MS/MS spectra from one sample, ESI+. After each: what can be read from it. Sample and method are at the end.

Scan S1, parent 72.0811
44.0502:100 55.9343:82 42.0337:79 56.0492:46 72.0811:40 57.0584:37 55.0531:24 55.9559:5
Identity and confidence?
Best ion formula, uncertain: C4H10N+. Estimated probability 0.64.
Peaks:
- m/z 42.0337 C2H4N+ loss of C2H6
- m/z 44.0502 C2H6N+ loss of C2H4
- m/z 56.0492 C3H6N+ loss of CH4
- m/z 72.0811 precursor

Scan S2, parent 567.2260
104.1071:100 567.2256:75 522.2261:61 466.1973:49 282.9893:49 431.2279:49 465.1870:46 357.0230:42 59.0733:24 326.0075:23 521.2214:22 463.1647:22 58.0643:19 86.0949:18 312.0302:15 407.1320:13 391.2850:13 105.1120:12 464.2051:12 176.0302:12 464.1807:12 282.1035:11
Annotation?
Losses from the precursor: CH2O2 to 521.2214. By mass alone: 104.1071 C5H14NO+, 58.0643 C3H8N+. Commonly read as 104.1071 (choline), though other structures fit. Ranked ion formulas (unconfirmed): C29H35N4O6S+ (score 0.21, explains 82%).

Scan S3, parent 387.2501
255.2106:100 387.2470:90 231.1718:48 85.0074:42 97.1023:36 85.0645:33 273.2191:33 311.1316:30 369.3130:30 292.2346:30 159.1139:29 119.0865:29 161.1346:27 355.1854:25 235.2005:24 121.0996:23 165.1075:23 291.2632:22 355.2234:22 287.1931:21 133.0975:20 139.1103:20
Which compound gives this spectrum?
Losses from the precursor: CH4O to 355.2234.

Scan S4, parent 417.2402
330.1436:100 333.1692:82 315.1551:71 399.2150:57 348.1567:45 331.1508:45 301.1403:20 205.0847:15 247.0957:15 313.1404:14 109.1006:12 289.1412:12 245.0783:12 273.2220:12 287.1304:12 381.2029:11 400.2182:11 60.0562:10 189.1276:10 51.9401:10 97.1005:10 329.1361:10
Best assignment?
By mass alone: 109.1006 C8H13+, 97.1005 C7H13+.

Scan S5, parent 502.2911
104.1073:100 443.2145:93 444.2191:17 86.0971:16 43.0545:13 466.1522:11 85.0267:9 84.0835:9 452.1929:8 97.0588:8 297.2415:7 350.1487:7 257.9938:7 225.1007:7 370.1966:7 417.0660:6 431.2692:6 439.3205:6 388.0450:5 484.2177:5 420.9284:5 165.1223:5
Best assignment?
Probably LPC 15:1, C23H46NO7P, as [M+Na]+. Estimated probability 0.83.
Peaks:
- m/z 43.0545 C3H7+
- m/z 85.0267 C2H6NaO2+
- m/z 86.0971 C5H12N+
- m/z 104.1073 C5H14NO+
- m/z 297.2415 C18H33O3+
- m/z 443.2145 C20H37NaO7P+ loss of C3H9N

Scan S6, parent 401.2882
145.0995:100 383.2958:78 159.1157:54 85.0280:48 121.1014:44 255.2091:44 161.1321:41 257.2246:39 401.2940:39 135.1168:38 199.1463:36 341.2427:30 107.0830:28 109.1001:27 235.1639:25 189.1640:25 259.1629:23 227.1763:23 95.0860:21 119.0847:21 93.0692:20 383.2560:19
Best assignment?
By mass alone: 161.1321 C12H17+, 135.1168 C10H15+, 121.1014 C9H13+, 119.0847 C9H11+, 95.0860 C7H11+, 93.0692 C7H9+, 85.0280 C4H5O2+.

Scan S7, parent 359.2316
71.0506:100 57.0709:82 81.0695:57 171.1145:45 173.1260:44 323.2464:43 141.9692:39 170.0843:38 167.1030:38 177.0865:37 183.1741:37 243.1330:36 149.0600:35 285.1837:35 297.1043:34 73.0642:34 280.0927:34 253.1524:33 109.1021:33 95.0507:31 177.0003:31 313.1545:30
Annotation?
By mass alone: 81.0695 C6H9+.

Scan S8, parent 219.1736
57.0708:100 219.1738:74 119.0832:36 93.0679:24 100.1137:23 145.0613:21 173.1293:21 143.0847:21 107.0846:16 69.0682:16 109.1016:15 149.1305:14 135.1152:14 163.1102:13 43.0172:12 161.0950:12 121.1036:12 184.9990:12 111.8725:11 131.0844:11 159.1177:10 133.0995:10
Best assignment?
The ion is C15H23O+.

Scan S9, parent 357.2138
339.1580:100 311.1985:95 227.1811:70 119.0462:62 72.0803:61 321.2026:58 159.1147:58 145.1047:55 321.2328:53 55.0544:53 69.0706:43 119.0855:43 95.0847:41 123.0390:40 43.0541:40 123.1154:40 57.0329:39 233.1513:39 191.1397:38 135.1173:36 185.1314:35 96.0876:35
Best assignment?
By mass alone: 135.1173 C10H15+, 119.0855 C9H11+, 95.0847 C7H11+, 72.0803 C4H10N+, 69.0706 C5H9+, 57.0329 C3H5O+, 55.0544 C4H7+, 43.0541 C3H7+.

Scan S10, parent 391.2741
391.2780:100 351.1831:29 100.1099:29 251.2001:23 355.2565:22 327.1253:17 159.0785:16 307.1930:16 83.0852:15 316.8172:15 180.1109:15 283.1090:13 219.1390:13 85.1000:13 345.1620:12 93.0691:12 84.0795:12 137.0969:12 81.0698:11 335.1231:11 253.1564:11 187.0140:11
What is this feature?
By mass alone: 93.0691 C7H9+, 83.0852 C6H11+, 81.0698 C6H9+.

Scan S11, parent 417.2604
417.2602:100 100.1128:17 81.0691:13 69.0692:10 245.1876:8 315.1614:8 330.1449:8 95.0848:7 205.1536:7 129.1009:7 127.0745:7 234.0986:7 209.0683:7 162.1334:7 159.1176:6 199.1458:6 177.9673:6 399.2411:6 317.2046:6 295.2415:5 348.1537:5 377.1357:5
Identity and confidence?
By mass alone: 95.0848 C7H11+, 81.0691 C6H9+, 69.0692 C5H9+.

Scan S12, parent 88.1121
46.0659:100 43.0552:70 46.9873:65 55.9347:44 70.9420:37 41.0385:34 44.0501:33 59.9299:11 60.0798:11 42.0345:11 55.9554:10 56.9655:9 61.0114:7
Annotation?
Best ion formula, uncertain: C5H14N+. The call may need more than this one scan. Estimated probability 0.53.
Peaks:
- m/z 41.0385 C3H5+ loss of C2H9N
- m/z 43.0552 C3H7+ loss of C2H7N
- m/z 44.0501 C2H6N+ loss of C3H8
- m/z 46.0659 C2H8N+ loss of C3H6
- m/z 60.0798 C3H10N+ loss of C2H4

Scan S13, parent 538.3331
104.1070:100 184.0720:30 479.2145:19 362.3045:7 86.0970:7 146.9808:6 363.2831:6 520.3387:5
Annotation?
By mass alone: 104.1070 C5H14NO+, 86.0970 C5H12N+. Commonly read as 104.1070 (choline), though other structures fit.

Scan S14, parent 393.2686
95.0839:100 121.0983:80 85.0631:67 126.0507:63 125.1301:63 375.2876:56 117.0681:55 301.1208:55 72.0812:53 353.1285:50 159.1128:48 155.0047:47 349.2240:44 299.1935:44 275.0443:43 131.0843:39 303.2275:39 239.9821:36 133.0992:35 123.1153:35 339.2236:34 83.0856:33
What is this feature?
By mass alone: 159.1128 C7H15N2O2+, 83.0856 C6H11+, 72.0812 C4H10N+.

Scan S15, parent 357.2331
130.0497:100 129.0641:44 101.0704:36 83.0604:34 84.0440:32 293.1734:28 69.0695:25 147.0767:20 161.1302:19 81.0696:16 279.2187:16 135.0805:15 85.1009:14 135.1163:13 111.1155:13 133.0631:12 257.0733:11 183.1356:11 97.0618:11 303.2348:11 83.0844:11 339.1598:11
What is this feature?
By mass alone: 135.1163 C10H15+, 135.0805 C9H11O+, 130.0497 C5H8NO3+, 101.0704 C4H9N2O+, 85.1009 C6H13+, 84.0440 C4H6NO+, 83.0604 C4H7N2+, 81.0696 C6H9+, 69.0695 C5H9+. Commonly read as 84.0440 (glutamate or glutamine fragment), though other structures fit.

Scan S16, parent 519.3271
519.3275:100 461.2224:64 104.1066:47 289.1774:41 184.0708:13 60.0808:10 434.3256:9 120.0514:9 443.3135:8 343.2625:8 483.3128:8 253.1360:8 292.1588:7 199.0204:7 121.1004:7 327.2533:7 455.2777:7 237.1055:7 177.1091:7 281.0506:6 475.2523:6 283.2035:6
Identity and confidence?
By mass alone: 121.1004 C9H13+, 104.1066 C5H14NO+, 60.0808 C3H10N+. Commonly read as 104.1066 (choline), though other structures fit.

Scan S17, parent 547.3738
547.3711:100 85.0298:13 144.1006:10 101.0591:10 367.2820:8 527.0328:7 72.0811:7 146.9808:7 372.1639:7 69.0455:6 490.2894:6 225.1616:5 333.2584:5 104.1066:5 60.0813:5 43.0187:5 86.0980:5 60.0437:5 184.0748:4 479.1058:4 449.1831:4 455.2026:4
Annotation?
By mass alone: 104.1066 C5H14NO+, 72.0811 C4H10N+, 69.0455 C3H5N2+, 60.0813 C3H10N+, 60.0437 C2H6NO+. Commonly read as 104.1066 (choline), though other structures fit.

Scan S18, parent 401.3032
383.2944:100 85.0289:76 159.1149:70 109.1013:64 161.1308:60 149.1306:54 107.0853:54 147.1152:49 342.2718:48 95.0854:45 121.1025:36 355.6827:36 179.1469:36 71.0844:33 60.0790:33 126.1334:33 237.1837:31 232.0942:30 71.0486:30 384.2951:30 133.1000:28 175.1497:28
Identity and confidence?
The ion is C26H41O3+.

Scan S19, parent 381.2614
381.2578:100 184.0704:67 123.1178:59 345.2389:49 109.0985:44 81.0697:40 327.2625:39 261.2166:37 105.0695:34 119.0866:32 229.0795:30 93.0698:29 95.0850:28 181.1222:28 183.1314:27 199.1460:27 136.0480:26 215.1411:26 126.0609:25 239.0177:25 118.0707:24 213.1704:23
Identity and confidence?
By mass alone: 105.0695 C8H9+, 95.0850 C7H11+, 93.0698 C7H9+, 81.0697 C6H9+.

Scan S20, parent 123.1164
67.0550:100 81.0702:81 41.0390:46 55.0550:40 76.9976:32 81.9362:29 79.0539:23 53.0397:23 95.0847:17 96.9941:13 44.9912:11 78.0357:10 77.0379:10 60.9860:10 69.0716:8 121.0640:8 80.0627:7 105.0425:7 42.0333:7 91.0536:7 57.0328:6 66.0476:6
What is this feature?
Best ion formula, uncertain: C9H15+. The call may need more than this one scan. Estimated probability 0.84.
Peaks:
- m/z 41.0390 C3H5+ loss of C6H10
- m/z 55.0550 C4H7+ loss of C5H8
- m/z 67.0550 C5H7+ loss of C4H8
- m/z 79.0539 C6H7+ loss of C3H8
- m/z 81.0702 C6H9+ loss of C3H6
- m/z 95.0847 C7H11+ loss of C2H4

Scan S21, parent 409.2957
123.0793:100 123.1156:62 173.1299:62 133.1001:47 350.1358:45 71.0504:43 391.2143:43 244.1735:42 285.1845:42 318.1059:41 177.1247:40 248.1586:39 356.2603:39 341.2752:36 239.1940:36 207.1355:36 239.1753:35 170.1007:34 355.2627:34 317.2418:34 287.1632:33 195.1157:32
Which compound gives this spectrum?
Unassigned.

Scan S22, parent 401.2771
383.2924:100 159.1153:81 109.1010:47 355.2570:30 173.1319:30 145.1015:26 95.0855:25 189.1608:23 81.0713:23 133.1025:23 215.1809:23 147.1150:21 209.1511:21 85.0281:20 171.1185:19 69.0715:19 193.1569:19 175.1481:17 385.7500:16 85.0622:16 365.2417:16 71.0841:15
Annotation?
By mass alone: 173.1319 C13H17+, 145.1015 C11H13+, 109.1010 C8H13+, 95.0855 C7H11+, 85.0281 C4H5O2+.

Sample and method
Sample origin: Homo sapiens
MS platform: 6545 Q-TOF LC/MS
Study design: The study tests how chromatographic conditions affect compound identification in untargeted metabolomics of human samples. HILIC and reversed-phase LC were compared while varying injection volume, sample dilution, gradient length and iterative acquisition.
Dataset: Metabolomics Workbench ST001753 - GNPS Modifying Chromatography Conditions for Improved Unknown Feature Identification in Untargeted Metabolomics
Tags: GNPS
